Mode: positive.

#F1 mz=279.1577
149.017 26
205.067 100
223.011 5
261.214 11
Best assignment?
The ion is C16H23O4+. This scan alone may not settle the call. Much of the strong signal is not assigned to this ion. Elutes at 13.0 min.

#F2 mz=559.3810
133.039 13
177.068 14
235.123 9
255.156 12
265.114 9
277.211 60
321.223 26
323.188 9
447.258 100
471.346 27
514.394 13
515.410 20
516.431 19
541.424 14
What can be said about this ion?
The ion is C30H55O9+. This scan alone may not settle the call. Much of the strong signal is not assigned to this ion. Elutes at 13.0 min.

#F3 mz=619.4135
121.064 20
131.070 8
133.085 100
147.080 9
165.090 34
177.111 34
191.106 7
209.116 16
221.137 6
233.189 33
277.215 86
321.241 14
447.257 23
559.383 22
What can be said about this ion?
Candidate ion formulas, none certain: C31H59N2O10+ (score 0.15, explains 97%). Low-mass fragments fit 131.070 C6H11O3+. Elutes at 13.1 min.

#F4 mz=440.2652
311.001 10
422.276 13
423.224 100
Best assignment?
The ion is C20H42NO7S+. This scan alone may not settle the call. Elutes at 13.1 min.

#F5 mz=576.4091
121.064 23 (C8H9O+)
133.085 100 (C6H13O3+)
147.080 13 (C10H11O+)
165.090 40 (C10H13O2+)
177.111 30 (C8H17O4+)
191.106 7 (C12H15O2+)
209.116 19 (C12H17O3+)
233.189 45 (C16H25O+)
259.205 7 (C18H27O+)
277.215 85 (C18H29O2+)
278.218 6
321.241 11
447.257 13 (C22H39O9+)
559.382 8 (C30H55O9+ (NH3 lost))
Which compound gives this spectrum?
[M+NH4]+ of C30H54O9; best candidate, uncertain: Anapoe-X-114, CC(C)(C)CC(C)(C)c1ccc(OCCOCCOCCOCCOCCOCCOCCOCCO)cc1. Class: Benzene and substituted derivatives. Estimated probability 0.61. Elutes at 13.2 min.
Chance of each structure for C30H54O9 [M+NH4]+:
  Anapoe-X-114, CC(C)(C)CC(C)(C)c1ccc(OCCOCCOCCOCCOCCOCCOCCOCCO)cc1 0.61
  other 0.39

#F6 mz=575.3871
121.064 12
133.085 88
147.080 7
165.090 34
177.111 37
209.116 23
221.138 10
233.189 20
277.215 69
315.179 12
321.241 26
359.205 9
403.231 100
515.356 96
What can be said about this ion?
Candidate ion formulas, none certain: C29H55N2O9+ (score 0.23, explains 100%). Elutes at 13.2 min.

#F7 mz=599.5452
140.114 5
348.286 5 (C18H34N7+)
460.393 57
486.469 11
487.419 100 (C27H51N8+)
Best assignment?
Ion C35H67N8+, likely [M+H]+ of C35H66N8; structure open. This scan alone may not settle the call. Estimated probability 0.79. Elutes at 13.2 min.
Chance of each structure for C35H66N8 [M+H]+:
  CC(C)(C)CC(C)(C)Nc1nc2nc(n1)N(C1CC(C)(C)NC(C)(C)C1)CCCCCCN2C1CC(C)(C)NC(C)(C)C1 0.20
  Cc1nc(NC2CCCCC2)nc(N(CCCCCCN(C)C2CC(C)(C)NC(C)(C)C2)C2CC(C)(C)NC(C)(C)C2)n1 0.05
  other 0.75

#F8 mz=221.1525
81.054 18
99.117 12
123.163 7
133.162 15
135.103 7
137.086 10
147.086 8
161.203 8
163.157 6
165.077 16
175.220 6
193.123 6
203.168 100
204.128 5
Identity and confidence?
Best ion formula, uncertain: C14H21O2+. This scan alone may not settle the call. Much of the strong signal is not assigned to this ion. Elutes at 13.3 min.

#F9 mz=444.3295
121.064 36 (C8H9O+)
133.085 54
147.080 6 (C10H11O+)
165.090 47 (C10H13O2+)
177.111 10
209.116 26 (C12H17O3+)
227.127 7 (C12H19O4+)
233.189 17 (C16H25O+ (piece *CCOc1ccc(C(C)(C)CC(C)(C)C)cc1))
271.153 6 (C14H23O5+)
277.215 30
315.179 100 (C16H27O6+ (piece *c1ccc(OCCOCCOCCOCCOCCO)cc1))
321.241 3
427.304 10 (C24H43O6+ (NH3 lost))
What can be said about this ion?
Likely CC(C)(C)CC(C)(C)c1ccc(OCCOCCOCCOCCOCCO)cc1 (C24H42O6, [M+NH4]+). Estimated probability 0.71. Elutes at 13.3 min.
Chance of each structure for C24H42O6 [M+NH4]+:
  CC(C)(C)CC(C)(C)c1ccc(OCCOCCOCCOCCOCCO)cc1 0.71
  CCCCCC(C)(C)c1ccc(OCCOCCOCCOCCOCCO)cc1 0.04
  other 0.25

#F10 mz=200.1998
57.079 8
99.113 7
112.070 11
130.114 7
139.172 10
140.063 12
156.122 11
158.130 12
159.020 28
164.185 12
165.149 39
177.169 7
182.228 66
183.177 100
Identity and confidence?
Best ion formula, uncertain: C12H26NO+. Elutes at 13.3 min.

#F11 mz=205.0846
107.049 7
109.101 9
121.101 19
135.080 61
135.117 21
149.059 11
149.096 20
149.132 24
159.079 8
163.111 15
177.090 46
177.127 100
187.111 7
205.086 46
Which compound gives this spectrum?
Best ion formula, uncertain: C12H13O3+. Elutes at 13.4 min.

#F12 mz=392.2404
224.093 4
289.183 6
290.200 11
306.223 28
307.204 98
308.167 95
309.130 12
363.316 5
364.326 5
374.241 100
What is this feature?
Best ion formula, uncertain: C22H34NO5+. This scan alone may not settle the call. Elutes at 13.4 min.

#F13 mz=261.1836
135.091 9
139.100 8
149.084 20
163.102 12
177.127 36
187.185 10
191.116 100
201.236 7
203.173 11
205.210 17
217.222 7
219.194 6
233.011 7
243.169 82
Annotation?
The ion is C17H25O2+. This scan alone may not settle the call. Elutes at 13.5 min.

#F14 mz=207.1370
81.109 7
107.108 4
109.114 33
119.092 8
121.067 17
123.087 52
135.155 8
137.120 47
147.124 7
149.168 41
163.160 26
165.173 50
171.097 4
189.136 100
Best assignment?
Best ion formula, uncertain: C13H19O2+. This scan alone may not settle the call. Much of the strong signal is not assigned to this ion. Elutes at 13.6 min.

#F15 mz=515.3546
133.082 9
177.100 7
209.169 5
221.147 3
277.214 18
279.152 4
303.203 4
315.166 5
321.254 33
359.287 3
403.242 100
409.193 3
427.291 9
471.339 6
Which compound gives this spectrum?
The ion is C28H51O8+. This scan alone may not settle the call. Much of the strong signal is not assigned to this ion. Elutes at 13.8 min.

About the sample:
Organism or sample type: Homo sapiens
MS platform: LTQ Orbitrap Velos
Study design: Primary human microvascular endothelial cells were infected with icMERS-CoV or mock-treated, and lipids were profiled over a 0 to 48 h time course. The design compares infected cells with time-matched mock controls to capture the host lipidome response.
Preparation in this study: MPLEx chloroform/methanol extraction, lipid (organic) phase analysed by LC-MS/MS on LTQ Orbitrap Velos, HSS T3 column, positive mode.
Treatment: icMERS-CoV infection
Method: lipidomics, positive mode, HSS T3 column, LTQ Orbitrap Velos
Extract: MPLEx chloroform phase (lipids)
Time: 36 h
Material: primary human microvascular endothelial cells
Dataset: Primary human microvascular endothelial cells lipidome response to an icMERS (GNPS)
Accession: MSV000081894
